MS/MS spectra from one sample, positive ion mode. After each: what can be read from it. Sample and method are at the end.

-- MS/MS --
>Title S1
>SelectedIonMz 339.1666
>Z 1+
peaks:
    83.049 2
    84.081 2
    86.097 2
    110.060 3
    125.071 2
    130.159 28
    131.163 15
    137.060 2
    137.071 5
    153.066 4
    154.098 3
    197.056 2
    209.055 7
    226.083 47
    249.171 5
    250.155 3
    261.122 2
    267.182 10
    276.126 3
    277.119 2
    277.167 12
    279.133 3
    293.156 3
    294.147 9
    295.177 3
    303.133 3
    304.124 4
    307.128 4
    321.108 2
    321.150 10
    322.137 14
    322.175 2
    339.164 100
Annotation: Fragments with one fitting formula: 154.098 C7H12N3O+, 153.066 C7H9N2O2+, 137.071 C7H9N2O+, 130.159 C8H20N+, 125.071 C6H9N2O+, 110.060 C6H8NO+. tR 2.5 min.

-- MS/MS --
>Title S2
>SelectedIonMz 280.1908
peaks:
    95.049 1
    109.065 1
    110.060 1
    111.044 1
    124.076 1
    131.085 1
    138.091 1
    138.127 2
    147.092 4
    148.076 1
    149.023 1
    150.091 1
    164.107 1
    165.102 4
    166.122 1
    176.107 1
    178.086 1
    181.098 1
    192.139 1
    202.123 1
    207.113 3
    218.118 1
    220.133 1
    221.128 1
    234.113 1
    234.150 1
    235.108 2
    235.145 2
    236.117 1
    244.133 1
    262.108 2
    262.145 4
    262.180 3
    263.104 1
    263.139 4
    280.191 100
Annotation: Ion formula probably C16H26NO3+. This scan alone may not settle the call. tR 2.6 min.

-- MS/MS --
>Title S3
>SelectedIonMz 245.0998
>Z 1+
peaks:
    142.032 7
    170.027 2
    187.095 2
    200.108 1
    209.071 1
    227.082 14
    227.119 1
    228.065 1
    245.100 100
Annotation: Composition C9H18NaO6+; not identified further. Another ion of the same compound would help confirm this. tR 2.6 min.

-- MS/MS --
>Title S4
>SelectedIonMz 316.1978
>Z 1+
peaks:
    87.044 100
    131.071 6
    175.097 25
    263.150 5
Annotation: Fragments with one fitting formula: 87.044 C4H7O2+. tR 2.5 min.

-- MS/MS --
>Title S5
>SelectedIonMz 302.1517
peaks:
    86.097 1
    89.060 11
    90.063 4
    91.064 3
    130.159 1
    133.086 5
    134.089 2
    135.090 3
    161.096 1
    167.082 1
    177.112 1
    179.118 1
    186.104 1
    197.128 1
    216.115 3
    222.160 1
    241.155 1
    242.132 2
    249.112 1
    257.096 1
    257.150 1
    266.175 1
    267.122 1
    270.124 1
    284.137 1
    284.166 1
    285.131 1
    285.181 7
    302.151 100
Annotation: Losses from the precursor: HCl to 266.175, C2H4O2 to 242.132. Fragments with one fitting formula: 167.082 C8H11N2O2+, 133.086 C6H13O3+, 130.159 C8H20N+, 89.060 C4H9O2+, 86.097 C5H12N+. Commonly read as 133.086 (polyethylene glycol unit), 89.060 (polyethylene glycol unit), though other structures fit. tR 2.5 min.

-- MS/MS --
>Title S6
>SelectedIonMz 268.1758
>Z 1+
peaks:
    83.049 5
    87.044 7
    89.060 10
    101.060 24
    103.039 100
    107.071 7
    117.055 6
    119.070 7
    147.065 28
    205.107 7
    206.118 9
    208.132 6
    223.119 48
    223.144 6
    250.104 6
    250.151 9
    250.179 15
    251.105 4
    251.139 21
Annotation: C11H26NO6+; most likely C11H22O6 as [M+NH4]+. No structure assigned. Confidence 0.84. tR 2.6 min.
Fragment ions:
  83.049: C5H7O+
  87.044: C4H7O2+
  89.060: C4H9O2+
  101.060: C5H9O2+
  103.039: C4H7O3+
  107.071: C4H11O3+
  117.055: C5H9O3+
  119.070: C5H11O3+
  147.065: C6H11O4+
  205.107: C9H17O5+ (loss of C2H9NO)

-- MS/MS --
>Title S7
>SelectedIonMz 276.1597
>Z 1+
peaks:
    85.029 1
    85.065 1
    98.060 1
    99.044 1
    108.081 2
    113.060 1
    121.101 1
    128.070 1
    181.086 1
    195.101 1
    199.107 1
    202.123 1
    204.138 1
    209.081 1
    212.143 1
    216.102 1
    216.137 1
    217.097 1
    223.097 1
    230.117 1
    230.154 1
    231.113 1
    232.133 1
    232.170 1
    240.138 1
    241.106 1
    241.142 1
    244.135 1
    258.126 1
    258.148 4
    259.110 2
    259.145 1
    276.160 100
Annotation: C16H22NO3+; most likely C16H21NO3 as [M+H]+. No structure assigned. Confidence 0.81. tR 2.5 min.
Fragment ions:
  85.029: C4H5O2+
  85.065: C5H9O+
  98.060: C5H8NO+
  99.044: C5H7O2+
  108.081: C7H10N+
  113.060: C6H9O2+
  121.101: C9H13+
  128.070: C6H10NO2+
  181.086: C10H13O3+ (loss of C6H9N)
  202.123: C13H16NO+ (loss of C3H6O2)
  204.138: C13H18NO+ (loss of C3H4O2)
  212.143: C15H18N+ (loss of CH2O2 + H2O)
  216.102: C13H14NO2+ (loss of C3H8O)
  230.117: C14H16NO2+ (loss of C2H6O)
  230.154: C15H20NO+ (loss of CH2O2)
  232.133: C14H18NO2+ (loss of C2H4O)
  232.170: C15H22NO+ (loss of CO2)
  240.138: C16H18NO+ (loss of 2 H2O)
  258.126: C16H18O3+•
  258.148: C16H20NO2+ (loss of H2O)
  276.160: precursor
Structure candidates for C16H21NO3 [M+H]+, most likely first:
  Annotine, CC12CC34C5CCCN3CC=CC4(O)C1CC5OC2=O 20%
  none of these 80%

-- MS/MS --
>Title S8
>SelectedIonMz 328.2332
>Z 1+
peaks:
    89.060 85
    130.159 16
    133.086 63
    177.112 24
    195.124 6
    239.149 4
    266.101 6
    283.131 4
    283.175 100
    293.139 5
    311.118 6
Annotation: [M+NH4]+ of C14H30O7; best candidate, uncertain: CCOCCOCCOCCOCCOCCOCCO. Likely class: Organooxygen compounds. Confidence 0.60. tR 2.5 min.
Fragment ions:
  89.060: C4H9O2+
  133.086: C6H13O3+
  177.112: C8H17O4+
  195.124: C8H19O5+
  239.149: C10H23O6+ (loss of C4H11NO)
  283.175: C12H27O7+ (loss of C2H7N)
Structure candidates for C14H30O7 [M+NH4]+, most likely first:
  CCOCCOCCOCCOCCOCCOCCO 60%
  none of these 40%

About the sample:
Source given for the study: Ocean Environmental Samples
Instrument: Q Exactive
Study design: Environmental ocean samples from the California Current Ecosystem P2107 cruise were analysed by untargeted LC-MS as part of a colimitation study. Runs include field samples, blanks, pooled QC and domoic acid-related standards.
This injection: method: Q Exactive
Dataset: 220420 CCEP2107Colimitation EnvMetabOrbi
